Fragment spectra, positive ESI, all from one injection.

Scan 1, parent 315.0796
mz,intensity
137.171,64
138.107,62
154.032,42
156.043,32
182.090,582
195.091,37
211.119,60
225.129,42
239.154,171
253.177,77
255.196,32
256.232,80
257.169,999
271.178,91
Ion formula C10H16N2NaO8+; adduct and structure open. A better scan would help confirm this. Some main peaks are unassigned, so the spectrum may be mixed. tR 3.6 min.

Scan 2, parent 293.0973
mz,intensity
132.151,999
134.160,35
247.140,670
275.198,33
Tentative composition C10H17N2O8+. Another ion of the same compound would help confirm this. Some main peaks are unassigned, so the spectrum may be mixed. tR 3.6 min.

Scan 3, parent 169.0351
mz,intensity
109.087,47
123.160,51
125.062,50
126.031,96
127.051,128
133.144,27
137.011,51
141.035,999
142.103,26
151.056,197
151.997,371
Tentative composition C5H5N4O3+. A better scan would help confirm this. Some main peaks are unassigned, so the spectrum may be mixed. tR 3.6 min.

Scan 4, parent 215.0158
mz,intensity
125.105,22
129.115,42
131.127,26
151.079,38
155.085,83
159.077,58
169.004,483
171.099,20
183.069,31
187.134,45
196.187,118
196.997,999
Tentative composition C6H8NaO7+. A better scan would help confirm this. Some main peaks are unassigned, so the spectrum may be mixed. tR 3.7 min.

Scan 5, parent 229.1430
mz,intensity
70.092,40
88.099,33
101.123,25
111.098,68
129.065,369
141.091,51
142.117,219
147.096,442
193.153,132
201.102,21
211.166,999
Tentative composition C12H21O4+. A better scan would help confirm this. Some main peaks are unassigned, so the spectrum may be mixed. tR 3.7 min.

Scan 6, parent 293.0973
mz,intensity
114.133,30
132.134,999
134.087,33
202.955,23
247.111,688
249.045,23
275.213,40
Likely metal adduct ion. A better scan would help confirm this. Confidence 0.80. tR 3.7 min.

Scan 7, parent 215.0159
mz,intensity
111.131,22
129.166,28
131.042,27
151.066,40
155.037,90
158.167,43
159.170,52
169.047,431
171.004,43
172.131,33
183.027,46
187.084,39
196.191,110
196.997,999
Tentative composition C6H8NaO7+. A better scan would help confirm this. Some main peaks are unassigned, so the spectrum may be mixed. tR 3.7 min.

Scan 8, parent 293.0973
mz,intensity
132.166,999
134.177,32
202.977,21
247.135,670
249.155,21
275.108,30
Likely metal adduct ion. A better scan would help confirm this. Confidence 0.79. tR 3.7 min.

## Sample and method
Organism: Homo sapiens
Instrument: LTQ Orbitrap Velos (Thermo Scientific)
Material: maternal plasma
Study: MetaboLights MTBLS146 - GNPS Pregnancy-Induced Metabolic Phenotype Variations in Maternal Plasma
